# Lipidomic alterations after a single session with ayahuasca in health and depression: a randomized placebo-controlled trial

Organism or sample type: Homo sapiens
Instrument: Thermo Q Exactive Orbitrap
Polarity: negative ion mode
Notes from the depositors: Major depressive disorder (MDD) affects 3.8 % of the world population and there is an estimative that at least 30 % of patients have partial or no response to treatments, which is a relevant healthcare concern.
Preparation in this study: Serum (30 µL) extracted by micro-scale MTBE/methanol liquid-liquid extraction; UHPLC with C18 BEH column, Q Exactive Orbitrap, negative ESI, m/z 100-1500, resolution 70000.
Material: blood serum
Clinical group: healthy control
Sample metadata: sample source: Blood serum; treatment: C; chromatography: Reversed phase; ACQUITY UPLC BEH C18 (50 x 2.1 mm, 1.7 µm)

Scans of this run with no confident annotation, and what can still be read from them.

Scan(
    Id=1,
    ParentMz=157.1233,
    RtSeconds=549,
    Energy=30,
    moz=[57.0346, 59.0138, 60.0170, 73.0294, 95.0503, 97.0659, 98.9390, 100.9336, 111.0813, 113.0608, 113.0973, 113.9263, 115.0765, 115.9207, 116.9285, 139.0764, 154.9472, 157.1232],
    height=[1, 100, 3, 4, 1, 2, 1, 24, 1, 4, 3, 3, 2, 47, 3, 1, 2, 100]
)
C9H17O2-; most likely C9H18O2 as [M-H]-. No structure assigned. Confidence 0.75.
Peak formulas, by exact mass: 157.1232 = C9H17O2- precursor | 59.0138 = C2H3O2- (loss of C7H14)

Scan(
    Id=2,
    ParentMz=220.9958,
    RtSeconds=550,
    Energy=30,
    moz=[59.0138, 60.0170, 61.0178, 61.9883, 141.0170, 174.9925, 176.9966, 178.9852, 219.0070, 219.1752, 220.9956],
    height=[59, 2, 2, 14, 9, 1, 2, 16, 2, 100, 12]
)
Mass differences fit C2H2O to 178.9852. By mass alone: 59.0138 C2H3O2-. Formula: undetermined. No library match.

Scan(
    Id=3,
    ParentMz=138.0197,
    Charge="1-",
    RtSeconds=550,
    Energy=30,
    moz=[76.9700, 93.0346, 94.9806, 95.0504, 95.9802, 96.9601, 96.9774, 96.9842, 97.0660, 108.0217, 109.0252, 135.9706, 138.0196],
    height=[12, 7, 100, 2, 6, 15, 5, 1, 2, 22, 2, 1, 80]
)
Composition C6H4NO3-; not identified further. Some main peaks are unassigned, so the spectrum may be mixed.

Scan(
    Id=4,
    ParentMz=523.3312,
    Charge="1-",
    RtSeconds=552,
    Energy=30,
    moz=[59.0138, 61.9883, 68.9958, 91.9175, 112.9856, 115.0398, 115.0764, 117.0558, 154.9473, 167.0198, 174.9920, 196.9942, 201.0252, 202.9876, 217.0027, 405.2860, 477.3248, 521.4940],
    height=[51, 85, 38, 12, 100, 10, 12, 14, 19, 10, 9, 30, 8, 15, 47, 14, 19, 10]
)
Mass differences fit CH2O2 to 477.3248. By mass alone: 117.0558 C5H9O3-, 115.0764 C6H11O2-, 115.0398 C5H7O3-, 59.0138 C2H3O2-. Formula: undetermined. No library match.

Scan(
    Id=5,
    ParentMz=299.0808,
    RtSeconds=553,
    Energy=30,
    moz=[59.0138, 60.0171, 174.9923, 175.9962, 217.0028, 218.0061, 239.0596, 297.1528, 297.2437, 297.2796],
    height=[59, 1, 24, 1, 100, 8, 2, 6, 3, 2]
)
Candidate ion formulas, none certain: C10H19O8S- (score 0.91, explains 70%). Assuming C10H19O8S-: peaks explained: 217.0028 C4H9O8S-, 174.9923 C2H7O7S-, 59.0138 C2H3O2-. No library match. The spectrum may be mixed.

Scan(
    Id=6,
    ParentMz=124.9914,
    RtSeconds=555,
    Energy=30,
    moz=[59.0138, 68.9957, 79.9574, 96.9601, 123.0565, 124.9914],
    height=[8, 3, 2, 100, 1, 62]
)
Likely Ethyl sulfate, CCOS(=O)(=O)O (C2H6O4S, [M-H]-). Class: Organic sulfuric acids and derivatives. Confidence 0.88.
Peak formulas, by exact mass: 124.9914 = C2H5O4S- precursor | 96.9601 = HO4S- hydrogen sulfate | 59.0138 = C2H3O2- (loss of H2O2S)
Ranked candidates for C2H6O4S [M-H]-: Ethyl sulfate, CCOS(=O)(=O)O (0.88) | something else (0.12)

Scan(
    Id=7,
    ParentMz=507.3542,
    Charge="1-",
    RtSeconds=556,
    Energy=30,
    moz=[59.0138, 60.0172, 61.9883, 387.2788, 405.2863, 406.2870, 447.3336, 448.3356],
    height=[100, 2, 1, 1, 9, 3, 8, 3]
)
Candidate ion formulas, none certain: C26H51O9- (score 0.87, explains 69%). Assuming C26H51O9-: peaks explained: 447.3336 C24H47O7-, 405.2863 C21H41O7-, 59.0138 C2H3O2-. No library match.

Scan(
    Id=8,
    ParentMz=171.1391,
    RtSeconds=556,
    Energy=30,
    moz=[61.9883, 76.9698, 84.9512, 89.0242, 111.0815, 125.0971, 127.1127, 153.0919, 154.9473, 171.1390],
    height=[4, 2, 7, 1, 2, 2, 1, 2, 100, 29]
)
C10H19O2-; most likely C10H20O2 as [M-H]-. No structure assigned. Some main peaks are unassigned, so the spectrum may be mixed.

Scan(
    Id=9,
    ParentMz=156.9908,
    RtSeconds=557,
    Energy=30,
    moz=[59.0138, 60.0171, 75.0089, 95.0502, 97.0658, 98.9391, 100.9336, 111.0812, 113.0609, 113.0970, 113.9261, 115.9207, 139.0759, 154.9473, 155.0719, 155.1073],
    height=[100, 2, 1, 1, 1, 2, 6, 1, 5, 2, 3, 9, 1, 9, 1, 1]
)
Mass differences fit H3PO4 to 59.0138. By mass alone: 59.0138 C2H3O2-. Formula: undetermined. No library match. The spectrum may be mixed.

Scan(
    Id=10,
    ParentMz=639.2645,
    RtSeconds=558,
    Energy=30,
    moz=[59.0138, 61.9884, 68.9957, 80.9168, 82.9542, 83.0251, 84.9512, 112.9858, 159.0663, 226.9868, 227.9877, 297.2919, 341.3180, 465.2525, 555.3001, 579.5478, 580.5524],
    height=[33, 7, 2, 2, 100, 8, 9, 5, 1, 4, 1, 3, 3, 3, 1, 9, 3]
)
By mass alone: 83.0251 C3H3N2O-, 59.0138 C2H3O2-. Formula: undetermined. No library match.

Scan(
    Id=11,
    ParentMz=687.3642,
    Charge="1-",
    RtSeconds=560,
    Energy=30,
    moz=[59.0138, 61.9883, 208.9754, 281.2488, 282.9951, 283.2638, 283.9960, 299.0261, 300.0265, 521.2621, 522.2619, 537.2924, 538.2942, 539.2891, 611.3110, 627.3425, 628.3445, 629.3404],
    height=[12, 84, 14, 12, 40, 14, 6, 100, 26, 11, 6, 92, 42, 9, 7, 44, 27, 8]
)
Mass differences fit C2H4O2 to 627.3425. By mass alone: 59.0138 C2H3O2-. Formula: undetermined. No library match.

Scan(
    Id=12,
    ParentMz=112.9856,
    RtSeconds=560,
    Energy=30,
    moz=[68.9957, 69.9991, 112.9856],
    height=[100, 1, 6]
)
Likely Trifluoroacetic acid, O=C(O)C(F)(F)F (C2HF3O2, [M-H]-). Class: Carboxylic acids and derivatives. This scan alone may not settle the call. Confidence 0.77.
Peak formulas, by exact mass: 112.9856 = C2F3O2- precursor | 68.9957 = CF3- (loss of CO2)
Ranked candidates for C2HF3O2 [M-H]-: Trifluoroacetic acid, O=C(O)C(F)(F)F (0.77) | something else (0.23)

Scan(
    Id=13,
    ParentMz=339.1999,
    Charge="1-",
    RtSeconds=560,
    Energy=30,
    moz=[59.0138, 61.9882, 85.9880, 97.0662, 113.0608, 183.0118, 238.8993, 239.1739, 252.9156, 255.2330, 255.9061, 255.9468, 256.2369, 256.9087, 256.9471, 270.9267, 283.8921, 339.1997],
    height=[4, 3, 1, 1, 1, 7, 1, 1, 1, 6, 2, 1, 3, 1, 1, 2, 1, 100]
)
Ion formula probably C19H31O3S-.

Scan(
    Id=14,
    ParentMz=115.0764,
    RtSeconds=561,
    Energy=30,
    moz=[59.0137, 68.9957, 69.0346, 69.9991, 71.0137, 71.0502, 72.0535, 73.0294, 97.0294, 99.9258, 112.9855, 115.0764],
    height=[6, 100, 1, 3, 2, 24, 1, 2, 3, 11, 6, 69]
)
C6H11O2-; most likely C6H12O2 as [M-H]-. No structure assigned. Some main peaks are unassigned, so the spectrum may be mixed.

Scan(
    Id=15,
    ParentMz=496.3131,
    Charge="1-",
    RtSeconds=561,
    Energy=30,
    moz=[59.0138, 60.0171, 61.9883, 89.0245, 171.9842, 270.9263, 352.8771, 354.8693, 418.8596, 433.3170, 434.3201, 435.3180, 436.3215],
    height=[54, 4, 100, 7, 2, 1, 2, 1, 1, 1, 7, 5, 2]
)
Candidate ion formulas, none certain: C23H46NO10- (score 0.81, explains 59%). Assuming C23H46NO10-: assigned ions: 89.0245 C3H5O3-, 59.0138 C2H3O2-. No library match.

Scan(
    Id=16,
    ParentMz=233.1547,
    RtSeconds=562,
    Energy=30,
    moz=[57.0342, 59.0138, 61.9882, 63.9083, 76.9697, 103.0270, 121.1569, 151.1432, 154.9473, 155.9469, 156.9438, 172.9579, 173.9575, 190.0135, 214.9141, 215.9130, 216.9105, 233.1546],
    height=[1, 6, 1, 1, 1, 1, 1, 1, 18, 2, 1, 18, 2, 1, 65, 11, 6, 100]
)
Reads as inorganic or metal-containing ion. Confidence 0.80. The spectrum may be mixed.

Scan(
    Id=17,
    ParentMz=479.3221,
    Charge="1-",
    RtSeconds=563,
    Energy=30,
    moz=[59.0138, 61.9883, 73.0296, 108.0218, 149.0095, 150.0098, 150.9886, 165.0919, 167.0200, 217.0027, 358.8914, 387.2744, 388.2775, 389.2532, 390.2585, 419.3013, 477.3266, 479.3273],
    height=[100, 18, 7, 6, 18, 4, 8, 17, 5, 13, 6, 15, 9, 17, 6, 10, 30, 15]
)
Mass differences fit C2H4O2 to 419.3013. Candidate ion formulas, none certain: C24H47O9- (score 0.78, explains 58%). Assuming C24H47O9-: main product ions: 419.3013 C22H43O7-, 389.2532 C20H37O7-, 387.2744 C21H39O6-, 167.0200 C4H7O7-, 165.0919 C10H13O2-, 150.9886 C3H3O7-, 149.0095 C4H5O6-, 73.0296 C3H5O2-, 59.0138 C2H3O2-. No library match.

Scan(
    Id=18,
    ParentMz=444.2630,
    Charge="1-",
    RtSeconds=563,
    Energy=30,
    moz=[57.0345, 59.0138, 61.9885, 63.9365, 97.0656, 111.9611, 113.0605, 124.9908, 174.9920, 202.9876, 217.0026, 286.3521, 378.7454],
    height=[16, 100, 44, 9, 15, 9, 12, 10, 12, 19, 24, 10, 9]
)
By mass alone: 113.0605 C6H9O2-, 97.0656 C6H9O-, 59.0138 C2H3O2-, 57.0345 C3H5O-. Formula: undetermined. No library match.

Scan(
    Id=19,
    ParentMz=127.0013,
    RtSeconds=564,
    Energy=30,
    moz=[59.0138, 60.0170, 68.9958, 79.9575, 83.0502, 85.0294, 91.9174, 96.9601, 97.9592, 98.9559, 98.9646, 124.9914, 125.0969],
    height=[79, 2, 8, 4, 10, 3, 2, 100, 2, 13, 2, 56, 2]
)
By mass alone: 59.0138 C2H3O2-. Formula: undetermined. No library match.

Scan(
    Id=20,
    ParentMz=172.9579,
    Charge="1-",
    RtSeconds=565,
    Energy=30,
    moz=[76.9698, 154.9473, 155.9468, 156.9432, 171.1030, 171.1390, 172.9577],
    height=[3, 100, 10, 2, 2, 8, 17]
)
Mass differences fit H2O to 154.9473. Candidate ion formulas, none certain: C5H2ClN2OS- (score 0.44, explains 49%). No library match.

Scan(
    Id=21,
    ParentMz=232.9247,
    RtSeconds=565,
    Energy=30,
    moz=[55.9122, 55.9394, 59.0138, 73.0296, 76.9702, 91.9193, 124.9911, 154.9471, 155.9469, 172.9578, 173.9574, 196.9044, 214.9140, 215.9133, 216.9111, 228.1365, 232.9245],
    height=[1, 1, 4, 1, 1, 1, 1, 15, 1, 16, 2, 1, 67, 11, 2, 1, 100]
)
Reads as inorganic or metal-containing ion. Confidence 0.80.

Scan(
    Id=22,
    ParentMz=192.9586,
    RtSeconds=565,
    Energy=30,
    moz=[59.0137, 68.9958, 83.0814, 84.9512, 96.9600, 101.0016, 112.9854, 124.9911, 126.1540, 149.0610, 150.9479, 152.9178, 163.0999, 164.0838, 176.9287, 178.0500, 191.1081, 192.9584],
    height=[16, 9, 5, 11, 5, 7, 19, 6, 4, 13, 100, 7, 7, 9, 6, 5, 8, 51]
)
Reads as inorganic or metal-containing ion. Confidence 0.80.

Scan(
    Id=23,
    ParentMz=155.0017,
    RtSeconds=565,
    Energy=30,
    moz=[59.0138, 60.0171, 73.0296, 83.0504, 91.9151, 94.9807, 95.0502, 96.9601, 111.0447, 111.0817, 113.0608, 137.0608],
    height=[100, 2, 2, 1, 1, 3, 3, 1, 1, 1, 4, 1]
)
By mass alone: 59.0138 C2H3O2-. Candidate ion formulas, none certain: C3H7O5S- (score 0.75, explains 58%). The first would be C3H8O5S as [M-H]-. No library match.

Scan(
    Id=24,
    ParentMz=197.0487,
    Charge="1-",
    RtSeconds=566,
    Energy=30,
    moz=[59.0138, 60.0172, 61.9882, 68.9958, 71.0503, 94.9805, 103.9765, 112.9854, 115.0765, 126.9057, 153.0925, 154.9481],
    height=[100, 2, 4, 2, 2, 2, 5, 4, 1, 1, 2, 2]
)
By mass alone: 59.0138 C2H3O2-. Candidate ion formulas, none certain: C6H13O5S- (score 0.91, explains 52%); C8H10N2O2P- (score 0.09, explains 48%). The first would be C6H14O5S as [M-H]-. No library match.

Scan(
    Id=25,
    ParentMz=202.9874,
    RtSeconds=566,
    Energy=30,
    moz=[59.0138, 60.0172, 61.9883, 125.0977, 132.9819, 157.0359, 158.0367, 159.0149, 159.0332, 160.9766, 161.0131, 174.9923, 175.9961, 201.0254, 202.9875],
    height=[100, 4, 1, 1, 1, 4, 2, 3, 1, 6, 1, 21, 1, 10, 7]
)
Mass differences fit CO to 174.9923. By mass alone: 59.0138 C2H3O2-. Candidate ion formulas, none certain: C3H9O6P2- (score 0.18, explains 33%). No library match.
